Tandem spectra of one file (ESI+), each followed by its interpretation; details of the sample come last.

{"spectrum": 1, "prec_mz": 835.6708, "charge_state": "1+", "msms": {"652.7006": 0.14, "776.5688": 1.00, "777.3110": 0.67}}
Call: Composition C47H93N2NaO6P+; not identified further. A better scan would help confirm this. Much of the strong signal is not assigned to this ion. Elutes at 23.4 min.

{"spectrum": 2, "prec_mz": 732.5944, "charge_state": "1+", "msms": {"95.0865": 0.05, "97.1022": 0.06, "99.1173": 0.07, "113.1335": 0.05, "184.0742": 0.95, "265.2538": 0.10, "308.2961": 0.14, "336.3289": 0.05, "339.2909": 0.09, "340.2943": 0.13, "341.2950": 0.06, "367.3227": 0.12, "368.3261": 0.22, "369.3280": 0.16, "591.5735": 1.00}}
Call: Ion formula probably C41H83NO7P+. Likely class: Glycerophospholipids. Estimated probability 0.81. Elutes at 23.4 min.
Fragment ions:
95.0865 C7H11+
97.1022 C7H13+
99.1173 C7H15+
113.1335 C8H17+
184.0742 C5H15NO4P+
265.2538 C18H33O+
308.2961 C20H38NO+
336.3289 C22H42NO+
339.2909 C21H39O3+
367.3227 C23H43O3+
591.5735 C39H75O3+

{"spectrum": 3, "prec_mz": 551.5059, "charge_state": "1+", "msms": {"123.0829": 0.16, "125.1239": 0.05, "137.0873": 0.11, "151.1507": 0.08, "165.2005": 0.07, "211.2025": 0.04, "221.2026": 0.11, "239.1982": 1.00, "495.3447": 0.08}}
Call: Composition C35H67O4+; not identified further. A better scan would help confirm this. Much of the strong signal is not assigned to this ion. Elutes at 23.4 min.

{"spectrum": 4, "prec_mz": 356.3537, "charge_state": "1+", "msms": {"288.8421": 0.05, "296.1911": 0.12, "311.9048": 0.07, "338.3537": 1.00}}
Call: Composition C22H46NO2+; not identified further. Much of the strong signal is not assigned to this ion. Elutes at 23.5 min.

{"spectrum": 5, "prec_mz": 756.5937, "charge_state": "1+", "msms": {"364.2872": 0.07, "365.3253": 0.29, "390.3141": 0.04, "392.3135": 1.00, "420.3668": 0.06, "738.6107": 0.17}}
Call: Ion formula probably C43H83NO7P+. Elutes at 23.6 min.

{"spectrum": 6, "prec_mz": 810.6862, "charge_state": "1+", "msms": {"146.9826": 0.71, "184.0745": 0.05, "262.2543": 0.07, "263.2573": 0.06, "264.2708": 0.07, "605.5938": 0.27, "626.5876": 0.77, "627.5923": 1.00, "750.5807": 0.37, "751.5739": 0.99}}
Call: Ion formula probably C48H92NO8+. Elutes at 23.6 min.

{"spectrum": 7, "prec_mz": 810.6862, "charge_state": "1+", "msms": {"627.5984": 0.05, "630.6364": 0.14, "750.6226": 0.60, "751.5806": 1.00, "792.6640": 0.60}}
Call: Ion formula probably C48H92NO8+. Elutes at 23.6 min.

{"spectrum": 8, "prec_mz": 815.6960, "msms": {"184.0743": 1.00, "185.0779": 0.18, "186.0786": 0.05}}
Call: Tentatively the lipid SM 42:2;O2 (C47H93N2O6P, [M+H]+). The selected precursor is its M+2 isotope peak. Estimated probability 0.58. Elutes at 23.6 min.

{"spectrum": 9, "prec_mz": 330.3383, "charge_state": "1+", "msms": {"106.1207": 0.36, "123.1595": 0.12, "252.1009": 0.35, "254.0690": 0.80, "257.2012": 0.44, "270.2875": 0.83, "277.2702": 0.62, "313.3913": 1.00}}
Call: Ion formula probably C20H44NO2+. Much of the strong signal is not assigned to this ion. Elutes at 23.6 min.

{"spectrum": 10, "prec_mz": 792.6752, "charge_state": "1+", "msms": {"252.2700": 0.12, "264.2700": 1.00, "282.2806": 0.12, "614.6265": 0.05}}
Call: Likely the lipid HexCer 42:2;O2 (C48H91NO8, [M+H-H2O]+). Estimated probability 0.82. Elutes at 23.6 min.
Fragment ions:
252.2700 C17H34N+
264.2700 C18H34N+
282.2806 C18H36NO+
614.6265 C42H80NO+

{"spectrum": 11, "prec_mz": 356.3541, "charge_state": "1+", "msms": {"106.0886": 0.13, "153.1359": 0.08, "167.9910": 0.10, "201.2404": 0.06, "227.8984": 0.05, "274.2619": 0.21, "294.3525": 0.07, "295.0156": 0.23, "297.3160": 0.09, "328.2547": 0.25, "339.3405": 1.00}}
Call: Ion formula probably C22H46NO2+. Much of the strong signal is not assigned to this ion. Elutes at 23.7 min.

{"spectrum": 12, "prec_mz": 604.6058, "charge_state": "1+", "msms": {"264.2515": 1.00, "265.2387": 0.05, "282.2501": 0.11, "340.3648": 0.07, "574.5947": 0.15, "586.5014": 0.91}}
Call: Composition C40H78NO2+; not identified further. A better scan would help confirm this. Much of the strong signal is not assigned to this ion. Elutes at 23.7 min.

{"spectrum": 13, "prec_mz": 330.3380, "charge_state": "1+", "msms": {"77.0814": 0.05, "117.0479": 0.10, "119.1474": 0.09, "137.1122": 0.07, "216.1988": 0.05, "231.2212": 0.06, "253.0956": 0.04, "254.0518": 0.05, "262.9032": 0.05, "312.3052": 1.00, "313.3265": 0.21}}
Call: Composition C20H44NO2+; not identified further. Elutes at 23.8 min.

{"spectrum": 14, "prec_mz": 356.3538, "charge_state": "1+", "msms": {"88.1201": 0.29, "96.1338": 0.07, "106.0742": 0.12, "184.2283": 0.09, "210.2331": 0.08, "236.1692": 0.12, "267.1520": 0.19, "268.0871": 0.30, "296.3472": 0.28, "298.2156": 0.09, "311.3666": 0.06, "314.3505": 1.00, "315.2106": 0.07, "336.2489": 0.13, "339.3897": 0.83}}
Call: Ion formula probably C22H46NO2+. Much of the strong signal is not assigned to this ion. Elutes at 23.8 min.

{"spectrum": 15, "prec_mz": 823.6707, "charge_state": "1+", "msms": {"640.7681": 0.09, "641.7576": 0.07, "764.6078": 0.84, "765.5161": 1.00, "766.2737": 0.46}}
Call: Composition C46H93N2NaO6P+; not identified further. A better scan would help confirm this. Much of the strong signal is not assigned to this ion. Elutes at 24.0 min.

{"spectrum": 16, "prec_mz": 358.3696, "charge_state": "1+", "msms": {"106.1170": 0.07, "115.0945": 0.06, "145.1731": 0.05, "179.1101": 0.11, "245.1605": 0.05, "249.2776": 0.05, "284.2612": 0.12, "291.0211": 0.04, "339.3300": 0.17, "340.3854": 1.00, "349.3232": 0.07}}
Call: Ion formula probably C22H48NO2+. Elutes at 24.0 min.

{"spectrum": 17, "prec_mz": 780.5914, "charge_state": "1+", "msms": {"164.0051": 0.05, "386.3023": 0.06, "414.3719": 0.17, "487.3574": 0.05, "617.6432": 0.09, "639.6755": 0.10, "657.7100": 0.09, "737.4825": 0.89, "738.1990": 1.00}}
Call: Ion formula probably C43H84NNaO7P+. This ion alone may not settle the call. Much of the strong signal is not assigned to this ion. Elutes at 24.1 min.

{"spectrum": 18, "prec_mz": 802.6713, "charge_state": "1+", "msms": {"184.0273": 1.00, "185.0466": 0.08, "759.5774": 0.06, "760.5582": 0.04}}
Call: Ion formula probably C46H93NO7P+. A better scan would help confirm this. Elutes at 24.1 min.

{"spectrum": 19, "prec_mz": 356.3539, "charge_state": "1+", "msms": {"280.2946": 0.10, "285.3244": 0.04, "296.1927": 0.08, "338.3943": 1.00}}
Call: Composition C22H46NO2+; not identified further. Much of the strong signal is not assigned to this ion. Elutes at 24.1 min.

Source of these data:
Sample origin: Homo sapiens
Mass spectrometer: LTQ Orbitrap Velos
Preparation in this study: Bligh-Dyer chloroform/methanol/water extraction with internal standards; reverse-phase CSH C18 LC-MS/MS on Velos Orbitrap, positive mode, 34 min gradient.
Strain: HEK293T
Treatment: viral protein NSP6 plasmid
Time: 48 h
Material: cells
Title: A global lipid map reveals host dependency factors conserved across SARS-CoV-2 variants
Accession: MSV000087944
